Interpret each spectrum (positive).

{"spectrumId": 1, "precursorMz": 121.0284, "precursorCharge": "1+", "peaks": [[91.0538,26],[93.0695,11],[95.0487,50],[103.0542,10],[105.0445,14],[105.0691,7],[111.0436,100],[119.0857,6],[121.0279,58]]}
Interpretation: The ion is C7H5O2+. Much of the strong signal is not assigned to this ion. tR 9.8 min.

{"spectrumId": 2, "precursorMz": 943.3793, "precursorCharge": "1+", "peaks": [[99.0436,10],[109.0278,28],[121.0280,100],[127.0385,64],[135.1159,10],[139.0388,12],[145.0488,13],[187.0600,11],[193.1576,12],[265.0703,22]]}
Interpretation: By mass alone: 145.0488 C6H9O4+, 139.0388 C7H7O3+, 127.0385 C6H7O3+, 109.0278 C6H5O2+, 99.0436 C5H7O2+. No formula scored well. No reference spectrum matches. tR 10.1 min.

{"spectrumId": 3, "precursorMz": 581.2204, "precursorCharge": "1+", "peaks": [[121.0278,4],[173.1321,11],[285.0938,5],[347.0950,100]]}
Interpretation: Tentative composition C26H38NaO13+. tR 9.0 min.

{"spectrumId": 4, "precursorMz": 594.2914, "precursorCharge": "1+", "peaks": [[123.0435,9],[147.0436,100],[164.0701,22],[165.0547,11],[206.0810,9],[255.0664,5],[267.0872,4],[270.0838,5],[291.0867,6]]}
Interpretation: Tentative composition C30H44NO11+. Another ion of the same compound would help confirm this. tR 9.7 min.
Peak formulas, by exact mass: 206.0810 C11H12NO3+; 165.0547 C9H9O3+; 164.0701 C9H10NO2+; 147.0436 C9H7O2+; 123.0435 C7H7O2+

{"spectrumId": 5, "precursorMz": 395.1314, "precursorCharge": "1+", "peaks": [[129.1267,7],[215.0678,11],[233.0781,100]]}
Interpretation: Tentative composition C17H24NaO9+. tR 9.3 min.
Peak formulas, by exact mass: 233.0781 C11H14NaO4+; 215.0678 C11H12NaO3+; 129.1267 C8H17O+

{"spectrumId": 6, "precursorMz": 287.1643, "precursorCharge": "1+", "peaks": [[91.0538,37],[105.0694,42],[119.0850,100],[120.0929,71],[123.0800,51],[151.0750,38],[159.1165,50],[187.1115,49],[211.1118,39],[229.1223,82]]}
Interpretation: C18H23O3+; most likely C18H22O3 as [M+H]+. No structure assigned. tR 9.9 min.
Peak formulas, by exact mass: 229.1223 C15H17O2+ (loss of C3H6O); 211.1118 C15H15O+ (loss of C3H8O2); 187.1115 C13H15O+; 159.1165 C12H15+; 151.0750 C9H11O2+; 123.0800 C8H11O+; 120.0929 C9H12+•; 119.0850 C9H11+; 105.0694 C8H9+; 91.0538 C7H7+

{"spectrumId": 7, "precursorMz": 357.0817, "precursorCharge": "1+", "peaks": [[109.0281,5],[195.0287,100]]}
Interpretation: Tentative composition C15H17O10+. tR 9.0 min.
Ranked candidates for C15H16O10 [M+H]+: O=c1oc2cc(OC3OC(CO)C(O)C(O)C3O)ccc2c(O)c1O 0.28; O=c1oc2cc(O)ccc2c(OC2OC(CO)C(O)C(O)C2O)c1O 0.11; Erioside, O=c1ccc2cc(O)c(OC3OC(CO)C(O)C(O)C3O)c(O)c2o1 0.07; O=c1cc(O)c2cc(OC3OC(CO)C(O)C(O)C3O)c(O)cc2o1 0.04; something else 0.50
Peak formulas, by exact mass: 195.0287 C9H7O5+; 109.0281 C6H5O2+

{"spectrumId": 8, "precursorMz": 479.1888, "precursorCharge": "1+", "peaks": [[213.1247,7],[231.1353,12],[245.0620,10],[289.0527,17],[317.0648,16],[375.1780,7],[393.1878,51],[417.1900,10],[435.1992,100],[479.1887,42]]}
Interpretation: C22H32NaO10+; most likely C22H32O10 as [M+Na]+. No structure assigned. tR 10.0 min.

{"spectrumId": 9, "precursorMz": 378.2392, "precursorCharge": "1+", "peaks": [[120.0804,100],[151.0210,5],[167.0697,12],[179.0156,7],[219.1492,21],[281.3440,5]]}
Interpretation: Tentative composition C20H32N3O4+. tR 9.6 min.
Ranked candidates for C20H31N3O4 [M+H]+: Leu-Phe-Val, CC(C)CC(N)C(=O)NC(Cc1ccccc1)C(=O)NC(C(=O)O)C(C)C 0.12; Phe-Leu-Val, CC(C)CC(NC(=O)C(N)Cc1ccccc1)C(=O)NC(C(=O)O)C(C)C 0.04; Val-Phe-Ile, CCC(C)C(NC(=O)C(Cc1ccccc1)NC(=O)C(N)C(C)C)C(=O)O 0.03; something else 0.81
Peak formulas, by exact mass: 219.1492 C13H19N2O+; 167.0697 C9H11O3+; 120.0804 C8H10N+

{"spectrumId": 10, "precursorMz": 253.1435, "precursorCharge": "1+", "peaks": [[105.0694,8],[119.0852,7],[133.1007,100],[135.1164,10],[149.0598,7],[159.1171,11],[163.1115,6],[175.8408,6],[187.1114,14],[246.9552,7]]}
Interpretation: C14H21O4+; most likely C14H20O4 as [M+H]+. No structure assigned. tR 9.1 min.
Peak formulas, by exact mass: 187.1114 C13H15O+ (loss of CH6O3); 163.1115 C11H15O+ (loss of C3H6O3); 159.1171 C12H15+ (loss of C2H6O4); 149.0598 C9H9O2+; 135.1164 C10H15+; 133.1007 C10H13+; 119.0852 C9H11+; 105.0694 C8H9+

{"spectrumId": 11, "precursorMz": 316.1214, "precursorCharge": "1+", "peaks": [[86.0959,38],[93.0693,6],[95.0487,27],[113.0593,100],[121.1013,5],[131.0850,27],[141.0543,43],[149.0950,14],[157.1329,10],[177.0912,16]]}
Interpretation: Tentative composition C14H22NO5S+. tR 8.7 min.
Peak formulas, by exact mass: 177.0912 C11H13O2+; 149.0950 C10H13O+; 141.0543 C7H9O3+; 131.0850 C10H11+; 121.1013 C9H13+; 113.0593 C6H9O2+; 95.0487 C6H7O+; 93.0693 C7H9+; 86.0959 C5H12N+

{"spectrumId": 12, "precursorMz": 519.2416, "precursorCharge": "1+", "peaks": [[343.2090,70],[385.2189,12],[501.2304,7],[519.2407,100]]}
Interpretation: C22H40NaO12+; most likely C22H40O12 as [M+Na]+. No structure assigned. tR 9.3 min.

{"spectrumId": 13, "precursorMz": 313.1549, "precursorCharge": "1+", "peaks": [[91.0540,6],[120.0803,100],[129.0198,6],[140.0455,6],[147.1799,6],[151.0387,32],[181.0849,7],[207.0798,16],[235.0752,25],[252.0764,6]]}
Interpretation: Likely Phe-Phe, NC(Cc1ccccc1)C(=O)NC(Cc1ccccc1)C(=O)O or a close isomer (C18H20N2O3, [M+H]+). tR 9.2 min.
Ranked candidates for C18H20N2O3 [M+H]+: Phe-Phe, NC(Cc1ccccc1)C(=O)NC(Cc1ccccc1)C(=O)O 0.79; something else 0.21
Peak formulas, by exact mass: 235.0752 C16H11O2+ (loss of C2H10N2O); 207.0798 C15H11O+; 181.0849 C10H13O3+; 151.0387 C8H7O3+; 120.0803 C8H10N+; 91.0540 C7H7+

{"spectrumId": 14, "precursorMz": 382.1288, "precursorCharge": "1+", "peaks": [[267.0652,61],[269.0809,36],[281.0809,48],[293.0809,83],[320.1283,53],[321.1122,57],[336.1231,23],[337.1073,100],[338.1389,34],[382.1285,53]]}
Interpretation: The ion is C21H20NO6+. tR 8.9 min.

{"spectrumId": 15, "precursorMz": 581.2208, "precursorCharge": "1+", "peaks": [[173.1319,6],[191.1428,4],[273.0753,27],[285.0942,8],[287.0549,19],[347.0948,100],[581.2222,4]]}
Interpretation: C26H38NaO13+; most likely C26H38O13 as [M+Na]+. No structure assigned. tR 9.7 min.

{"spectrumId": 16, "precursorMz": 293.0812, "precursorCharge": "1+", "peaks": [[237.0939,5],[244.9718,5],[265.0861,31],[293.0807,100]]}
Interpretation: Tentative composition C18H13O4+. tR 8.9 min.

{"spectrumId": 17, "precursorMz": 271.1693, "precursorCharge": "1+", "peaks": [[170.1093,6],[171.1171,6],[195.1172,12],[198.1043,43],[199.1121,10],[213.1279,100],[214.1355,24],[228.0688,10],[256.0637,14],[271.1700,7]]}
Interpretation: The ion is C18H23O2+. Another ion of the same compound would help confirm this. tR 9.6 min.

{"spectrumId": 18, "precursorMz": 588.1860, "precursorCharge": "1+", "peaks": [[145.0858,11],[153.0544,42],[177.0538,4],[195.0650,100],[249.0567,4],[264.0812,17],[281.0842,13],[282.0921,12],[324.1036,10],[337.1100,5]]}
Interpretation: By mass alone: 153.0544 C8H9O3+, 145.0858 C7H13O3+. No formula scored well. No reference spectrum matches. tR 9.1 min.

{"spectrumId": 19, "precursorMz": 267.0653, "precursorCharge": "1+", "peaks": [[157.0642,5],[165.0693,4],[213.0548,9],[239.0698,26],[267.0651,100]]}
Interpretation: C16H11O4+; most likely C16H10O4 as [M+H]+. No structure assigned. tR 8.2 min.
Peak formulas, by exact mass: 267.0651 precursor; 239.0698 C15H11O3+ (loss of CO); 213.0548 C13H9O3+ (loss of C3H2O); 165.0693 C13H9+

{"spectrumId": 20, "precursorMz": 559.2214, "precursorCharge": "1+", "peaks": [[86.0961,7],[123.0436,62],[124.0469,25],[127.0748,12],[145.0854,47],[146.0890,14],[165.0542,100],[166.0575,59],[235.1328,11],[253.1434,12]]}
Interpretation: By mass alone: 145.0854 C7H13O3+, 127.0748 C7H11O2+, 123.0436 C7H7O2+, 86.0961 C5H12N+. No formula scored well. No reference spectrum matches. tR 9.1 min.

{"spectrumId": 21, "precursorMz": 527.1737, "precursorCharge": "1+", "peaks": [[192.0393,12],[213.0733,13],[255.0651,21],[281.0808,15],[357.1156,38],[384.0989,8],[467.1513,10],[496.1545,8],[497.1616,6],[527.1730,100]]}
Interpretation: C22H32NaO13+; most likely C22H32O13 as [M+Na]+. No structure assigned. tR 9.8 min.
Peak formulas, by exact mass: 527.1730 precursor; 497.1616 C21H30NaO12+ (loss of CH2O); 496.1545 C21H29NaO12+•; 467.1513 C20H28NaO11+ (loss of C2H4O2); 281.0808 C17H13O4+; 255.0651 C15H11O4+; 213.0733 C8H14NaO5+; 192.0393 C8H9NaO4+•

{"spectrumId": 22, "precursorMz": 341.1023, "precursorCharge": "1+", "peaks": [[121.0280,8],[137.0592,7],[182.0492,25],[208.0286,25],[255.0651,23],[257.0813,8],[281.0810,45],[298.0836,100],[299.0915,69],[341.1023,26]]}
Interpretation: C19H17O6+; most likely C19H16O6 as [M+H]+. No structure assigned. tR 9.2 min.

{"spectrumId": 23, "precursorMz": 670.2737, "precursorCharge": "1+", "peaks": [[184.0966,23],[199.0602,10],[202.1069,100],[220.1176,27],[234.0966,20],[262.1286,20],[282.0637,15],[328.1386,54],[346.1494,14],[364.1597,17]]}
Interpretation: Formula candidates: C35H41N3NaO9+ 0.15. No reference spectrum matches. tR 9.2 min.

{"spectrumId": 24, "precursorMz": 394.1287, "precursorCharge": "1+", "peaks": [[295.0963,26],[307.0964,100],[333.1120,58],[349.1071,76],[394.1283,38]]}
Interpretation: Tentative composition C22H20NO6+. tR 8.9 min.

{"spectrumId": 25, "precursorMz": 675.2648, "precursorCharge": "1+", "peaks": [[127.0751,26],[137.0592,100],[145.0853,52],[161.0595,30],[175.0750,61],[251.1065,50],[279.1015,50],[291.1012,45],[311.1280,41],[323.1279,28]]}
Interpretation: Tentative composition C34H43O14+. tR 9.7 min.
Peak formulas, by exact mass: 291.1012 C19H15O3+; 279.1015 C18H15O3+; 251.1065 C17H15O2+; 175.0750 C11H11O2+; 161.0595 C10H9O2+; 145.0853 C7H13O3+; 137.0592 C8H9O2+; 127.0751 C7H11O2+

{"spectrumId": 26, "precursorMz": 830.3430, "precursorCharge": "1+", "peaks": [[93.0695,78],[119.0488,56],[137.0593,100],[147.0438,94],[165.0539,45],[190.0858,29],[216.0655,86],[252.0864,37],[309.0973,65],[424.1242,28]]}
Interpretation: By mass alone: 137.0593 C8H9O2+, 93.0695 C7H9+. No formula scored well. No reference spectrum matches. tR 9.5 min.

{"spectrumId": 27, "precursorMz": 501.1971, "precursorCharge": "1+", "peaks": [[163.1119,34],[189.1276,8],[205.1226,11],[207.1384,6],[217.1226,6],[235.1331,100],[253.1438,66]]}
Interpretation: The ion is C23H33O12+. tR 9.6 min.

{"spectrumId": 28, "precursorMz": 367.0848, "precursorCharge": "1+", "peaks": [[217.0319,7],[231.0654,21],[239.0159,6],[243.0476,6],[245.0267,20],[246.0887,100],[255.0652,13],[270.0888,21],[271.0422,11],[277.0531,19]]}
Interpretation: C17H19O7S+; most likely C17H18O7S as [M+H]+. No structure assigned. tR 9.6 min.
Peak formulas, by exact mass: 271.0422 C15H11O3S+ (loss of C2H8O4); 255.0652 C15H11O4+; 246.0887 C14H14O4+•; 245.0267 C13H9O3S+; 243.0476 C14H11O2S+; 231.0654 C13H11O4+; 217.0319 C12H9O2S+

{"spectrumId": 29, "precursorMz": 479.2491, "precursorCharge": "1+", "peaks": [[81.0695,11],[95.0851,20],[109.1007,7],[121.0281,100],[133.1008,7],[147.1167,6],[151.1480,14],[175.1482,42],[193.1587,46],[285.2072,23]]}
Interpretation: Tentative composition C22H39O11+. Another ion of the same compound would help confirm this. tR 9.3 min.
Peak formulas, by exact mass: 193.1587 C13H21O+; 175.1482 C13H19+; 151.1480 C11H19+; 147.1167 C11H15+; 133.1008 C10H13+; 121.0281 C7H5O2+; 109.1007 C8H13+; 95.0851 C7H11+; 81.0695 C6H9+

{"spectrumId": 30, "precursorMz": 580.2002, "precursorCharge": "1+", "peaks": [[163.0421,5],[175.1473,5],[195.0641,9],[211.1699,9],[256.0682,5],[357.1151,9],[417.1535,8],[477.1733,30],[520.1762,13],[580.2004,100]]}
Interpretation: Mass differences fit C2H4O2 to 520.1762. No formula scored well. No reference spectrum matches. tR 9.1 min.

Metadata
Sample origin: Sorghum bicolor
Instrument: Orbitrap Fusion
Study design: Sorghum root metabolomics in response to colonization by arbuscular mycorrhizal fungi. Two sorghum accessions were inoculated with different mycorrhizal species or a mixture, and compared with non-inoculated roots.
Strain: accession PI56
Method: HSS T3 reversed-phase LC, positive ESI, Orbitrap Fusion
Material: root
Data set: Sorghum Root Metabolomics
Accession: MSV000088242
